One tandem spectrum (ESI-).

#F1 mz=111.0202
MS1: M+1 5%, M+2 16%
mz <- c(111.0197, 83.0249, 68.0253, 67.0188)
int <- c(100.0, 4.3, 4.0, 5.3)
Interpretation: C4H3N2O2-; most likely C4H4N2O2 as [M-H]-. No structure assigned. tR 12.1 min. Energy setting: 35.

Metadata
Organism: Homo sapiens
Instrument: Thermo Orbitrap Fusion Lumos Tribrid
Study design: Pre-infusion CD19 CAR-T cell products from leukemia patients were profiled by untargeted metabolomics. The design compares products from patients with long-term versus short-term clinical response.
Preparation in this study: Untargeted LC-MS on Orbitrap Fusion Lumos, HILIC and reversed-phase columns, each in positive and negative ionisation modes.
This injection: method: HILIC negative mode; clinical group: leukemia; material: pre-infusion CD19 CAR-T cells; sample source: CAR-T cells
Dataset: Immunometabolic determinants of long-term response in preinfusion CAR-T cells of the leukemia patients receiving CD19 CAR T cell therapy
